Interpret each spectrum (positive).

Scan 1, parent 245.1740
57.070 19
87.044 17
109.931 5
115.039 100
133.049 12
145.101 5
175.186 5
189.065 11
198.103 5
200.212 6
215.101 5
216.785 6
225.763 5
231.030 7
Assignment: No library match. Candidate ion formulas, none certain: C13H25O4+, score 0.27. Low-mass fragments fit 115.039 C5H7O3+, 87.044 C4H7O2+, 57.070 C4H9+. Elutes at 1.0 min.

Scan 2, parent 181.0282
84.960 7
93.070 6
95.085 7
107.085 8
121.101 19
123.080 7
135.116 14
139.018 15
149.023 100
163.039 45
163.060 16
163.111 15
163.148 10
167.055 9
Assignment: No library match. No formula scored well. Neutral losses: C2H2O to 139.018. Elutes at 4.8 min.

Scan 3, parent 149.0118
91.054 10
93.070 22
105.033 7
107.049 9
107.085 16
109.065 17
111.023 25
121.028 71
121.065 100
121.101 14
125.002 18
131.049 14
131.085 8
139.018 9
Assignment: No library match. No formula scored well. Elutes at 1.0 min.

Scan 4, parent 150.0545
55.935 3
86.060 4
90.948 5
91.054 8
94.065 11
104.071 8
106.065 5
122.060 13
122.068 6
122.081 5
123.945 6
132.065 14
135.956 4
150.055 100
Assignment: Composition C8H8NO2+; not identified further. Elutes at 2.3 min.

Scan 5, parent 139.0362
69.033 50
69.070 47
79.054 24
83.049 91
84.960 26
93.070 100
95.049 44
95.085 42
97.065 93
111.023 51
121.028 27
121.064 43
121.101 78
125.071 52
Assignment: Tentative composition C7H7O3+. Elutes at 1.8 min.

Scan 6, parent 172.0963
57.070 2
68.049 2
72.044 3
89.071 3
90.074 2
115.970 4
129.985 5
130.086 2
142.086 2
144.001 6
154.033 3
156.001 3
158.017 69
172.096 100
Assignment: Composition C8H14NO3+; not identified further. May be an in-source fragment. Elutes at 1.5 min.

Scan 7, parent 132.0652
56.050 5 C3H6N+ loss of C2H4O3
57.034 21 C3H5O+ loss of C2H5NO2
58.029 7 C2H4NO+ loss of C3H6O2
58.065 4 C3H8N+ loss of C2H2O3
72.044 18 C3H6NO+ loss of C2H4O2
72.937 8
84.044 8 C4H6NO+ loss of CH4O2
86.060 7 C4H8NO+ loss of CH2O2
90.948 6
113.964 6
114.055 5 C5H8NO2+ loss of H2O
115.050 5
119.975 4
132.065 100 C5H10NO3+ precursor
Assignment: C5H10NO3+; most likely C5H9NO3 as [M+H]+. No structure assigned. (p = 0.70). Elutes at 2.8 min.
Candidates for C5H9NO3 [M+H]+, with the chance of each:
- [2-(hydroxymethyl)-4,5-dihydro-1,3-oxazol-4-yl]methanol, OCC1=NC(CO)CO1 (5%)
- [4-(hydroxymethyl)-5H-1,3-oxazol-4-yl]methanol, OCC1(CO)COC=N1 (5%)
- none of these (90%)

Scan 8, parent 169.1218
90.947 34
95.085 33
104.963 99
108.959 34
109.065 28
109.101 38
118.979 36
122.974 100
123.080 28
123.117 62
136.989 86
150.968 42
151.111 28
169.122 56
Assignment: C10H17O2+; most likely C10H16O2 as [M+H]+. No structure assigned. Elutes at 4.8 min.

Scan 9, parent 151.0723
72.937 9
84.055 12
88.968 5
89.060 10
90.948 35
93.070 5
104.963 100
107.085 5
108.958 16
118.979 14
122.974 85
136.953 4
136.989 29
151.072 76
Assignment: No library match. No formula scored well. Low-mass fragments fit 89.060 C4H9O2+. Elutes at 2.3 min.

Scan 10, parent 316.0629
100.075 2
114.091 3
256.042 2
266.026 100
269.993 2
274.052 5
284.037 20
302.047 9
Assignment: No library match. Candidate ion formulas, none certain: C16H14NO4S+, score 0.78. The first would be C16H13NO4S as [M+H]+. Assuming C16H14NO4S+: peaks explained: 302.047 C15H12NO4S+, 284.037 C15H10NO3S+, 274.052 C14H12NO3S+, 266.026 C15H8NO2S+. Neutral losses: CH4O to 284.037. Elutes at 1.5 min.

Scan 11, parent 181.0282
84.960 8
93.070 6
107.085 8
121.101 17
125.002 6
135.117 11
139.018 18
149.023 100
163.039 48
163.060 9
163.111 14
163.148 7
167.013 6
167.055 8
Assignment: Likely inorganic or metal-containing ion. This scan alone may not settle the call. (p = 0.78). Elutes at 1.2 min.

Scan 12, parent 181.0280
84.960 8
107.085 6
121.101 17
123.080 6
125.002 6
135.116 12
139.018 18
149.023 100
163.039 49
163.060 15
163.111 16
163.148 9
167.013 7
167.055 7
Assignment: Likely iron adduct ion: FeC6H14ONa+. This scan alone may not settle the call. (p = 0.87). Elutes at 5.5 min.

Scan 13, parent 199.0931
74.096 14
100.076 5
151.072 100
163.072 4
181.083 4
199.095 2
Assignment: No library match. No formula scored well. Elutes at 2.4 min.

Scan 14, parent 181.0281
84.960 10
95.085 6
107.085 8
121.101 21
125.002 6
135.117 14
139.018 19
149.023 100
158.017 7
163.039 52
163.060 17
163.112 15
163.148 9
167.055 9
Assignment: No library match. No formula scored well. Neutral losses: C2H2O to 139.018. Elutes at 3.3 min.

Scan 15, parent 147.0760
72.044 12 C3H6NO+ loss of C2H5NO2
79.105 1
85.076 1 C4H9N2+ loss of CH2O3
89.071 4 C3H9N2O+ loss of C2H2O2
91.054 4
103.054 1
105.070 2
119.049 2
119.085 6
129.069 1
132.959 1
147.076 100 C5H11N2O3+ precursor
Assignment: C5H11N2O3+; most likely C5H10N2O3 as [M+H]+. No structure assigned. (p = 0.86). Elutes at 2.4 min.
Candidates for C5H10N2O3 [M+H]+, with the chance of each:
- 4,5-Dihydroxy-1,3-dimethylimidazolidin-2-one, CN1C(=O)N(C)C(O)C1O (13%)
- none of these (87%)

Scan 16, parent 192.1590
98.096 6 C6H12N+ loss of C3H10O3
109.039 4
116.107 3 C6H14NO+ loss of C3H8O2
119.049 20
131.974 3
145.966 6
149.984 3
156.138 10 C9H18NO+ loss of 2 H2O
162.136 6
163.977 12
174.149 50 C9H20NO2+ loss of H2O
177.956 12
181.987 4
192.159 100 C9H22NO3+ precursor
Assignment: C9H22NO3+; most likely C9H21NO3 as [M+H]+. No structure assigned. Class: Organonitrogen compounds. This scan alone may not settle the call. (p = 0.89). Elutes at 2.2 min.
Candidates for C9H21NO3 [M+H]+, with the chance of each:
- Triisopropanolamine, CC(O)CN(CC(C)O)CC(C)O (33%)
- none of these (67%)

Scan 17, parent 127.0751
57.034 15 C3H5O+ loss of C4H6O
57.070 21 C4H9+ loss of C3H2O2
67.054 19 C5H7+ loss of C2H4O2
69.070 11 C5H9+ loss of C2H2O2
71.049 32 C4H7O+ loss of C3H4O
81.070 100 C6H9+ loss of CH2O2
85.028 22 C4H5O2+ loss of C3H6
85.065 33 C5H9O+ loss of C2H2O
98.984 19
99.080 34 C6H11O+ loss of CO
109.065 52 C7H9O+ loss of H2O
109.101 31
113.019 21
127.075 62 C7H11O2+ precursor
Assignment: C7H11O2+; most likely C7H10O2 as [M+H]+. No structure assigned. (p = 0.86). Elutes at 0.9 min.
Candidates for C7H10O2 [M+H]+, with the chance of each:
- 5-methylhex-4-ene-2,3-dione, CC(=O)C(=O)C=C(C)C (8%)
- 2-oxohept-3-enal, CCCC=CC(=O)C=O (6%)
- CC1CC(C)C(=O)C1=O (6%)
- 2-methylhex-2-enedial, CC(C=O)=CCCC=O (5%)
- none of these (75%)

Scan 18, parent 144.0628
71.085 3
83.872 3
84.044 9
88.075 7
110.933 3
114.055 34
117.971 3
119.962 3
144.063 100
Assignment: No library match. No formula scored well. Low-mass fragments fit 88.075 C4H10NO+. Elutes at 4.9 min.

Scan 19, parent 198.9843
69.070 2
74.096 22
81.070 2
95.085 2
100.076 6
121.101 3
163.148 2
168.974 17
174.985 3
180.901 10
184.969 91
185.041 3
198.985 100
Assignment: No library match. No formula scored well. Neutral losses: CH2O to 168.974. Elutes at 1.6 min.

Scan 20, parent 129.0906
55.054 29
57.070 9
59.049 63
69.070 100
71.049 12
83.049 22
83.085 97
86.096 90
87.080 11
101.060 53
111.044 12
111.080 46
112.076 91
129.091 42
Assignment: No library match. No formula scored well. Neutral losses: H2O to 111.080, C2H4 to 101.060, CH2O2 to 83.085, C2H4O2 to 69.070. Low-mass fragments fit 83.085 C6H11+, 69.070 C5H9+, 59.049 C3H7O+, 57.070 C4H9+, 55.054 C4H7+. Elutes at 5.0 min.

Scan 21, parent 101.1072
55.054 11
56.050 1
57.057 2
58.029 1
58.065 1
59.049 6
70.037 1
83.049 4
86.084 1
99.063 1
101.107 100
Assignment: C5H13N2+; most likely C5H12N2 as [M+H]+. No structure assigned. Elutes at 2.0 min.

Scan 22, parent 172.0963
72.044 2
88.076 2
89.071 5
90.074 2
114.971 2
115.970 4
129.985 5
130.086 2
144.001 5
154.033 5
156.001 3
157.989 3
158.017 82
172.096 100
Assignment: Composition C8H14NO3+; not identified further. May be an in-source fragment. Elutes at 5.7 min.

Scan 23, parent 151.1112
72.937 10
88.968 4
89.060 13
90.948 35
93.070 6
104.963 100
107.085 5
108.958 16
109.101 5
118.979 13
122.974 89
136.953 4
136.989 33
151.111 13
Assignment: Tentative composition C10H15O+. Much of the strong signal is not assigned to this ion. Elutes at 4.0 min.

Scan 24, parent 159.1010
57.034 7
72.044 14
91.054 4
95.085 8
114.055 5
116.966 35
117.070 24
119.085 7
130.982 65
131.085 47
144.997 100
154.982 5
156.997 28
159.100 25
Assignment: Tentative composition C8H15O3+. Another ion of the same compound would help confirm this. Elutes at 5.0 min.

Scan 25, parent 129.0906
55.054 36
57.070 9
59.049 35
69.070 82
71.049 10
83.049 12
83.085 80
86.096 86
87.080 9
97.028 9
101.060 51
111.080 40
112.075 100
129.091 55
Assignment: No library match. No formula scored well. Neutral losses: H2O to 111.080, C2H4 to 101.060, CH2O2 to 83.085, C2H4O2 to 69.070. Low-mass fragments fit 83.085 C6H11+, 69.070 C5H9+, 59.049 C3H7O+, 57.070 C4H9+, 55.054 C4H7+. Elutes at 1.2 min.

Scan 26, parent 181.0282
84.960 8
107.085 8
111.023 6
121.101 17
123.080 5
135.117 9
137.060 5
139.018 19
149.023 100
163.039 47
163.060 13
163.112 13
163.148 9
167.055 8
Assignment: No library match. No formula scored well. Neutral losses: C2H2O to 139.018. Elutes at 4.4 min.

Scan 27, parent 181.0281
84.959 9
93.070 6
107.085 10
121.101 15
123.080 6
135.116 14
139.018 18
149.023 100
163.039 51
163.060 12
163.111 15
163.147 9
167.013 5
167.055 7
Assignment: Likely iron adduct ion: FeC6H14ONa+. This scan alone may not settle the call. (p = 0.84). Elutes at 0.7 min.

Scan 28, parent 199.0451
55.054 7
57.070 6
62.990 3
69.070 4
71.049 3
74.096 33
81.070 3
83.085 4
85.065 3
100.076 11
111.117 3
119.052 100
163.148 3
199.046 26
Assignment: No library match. No formula scored well. Elutes at 4.0 min.

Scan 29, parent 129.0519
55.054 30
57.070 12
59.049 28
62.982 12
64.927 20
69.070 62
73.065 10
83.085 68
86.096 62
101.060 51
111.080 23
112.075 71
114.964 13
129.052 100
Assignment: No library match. No formula scored well. Low-mass fragments fit 59.049 C3H7O+, 57.070 C4H9+. Elutes at 1.7 min.

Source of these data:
Mass spectrometer: Q Exactive HF
Study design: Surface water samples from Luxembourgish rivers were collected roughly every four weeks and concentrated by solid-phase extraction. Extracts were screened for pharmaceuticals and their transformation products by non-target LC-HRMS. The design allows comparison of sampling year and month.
Sample metadata: setting: river, Luxembourg monitoring; material: river surface water; extract: solid-phase extraction (HLB disk), acetonitrile/water 10:90; method: LC-HRMS Q Exactive HF, positive mode
Title: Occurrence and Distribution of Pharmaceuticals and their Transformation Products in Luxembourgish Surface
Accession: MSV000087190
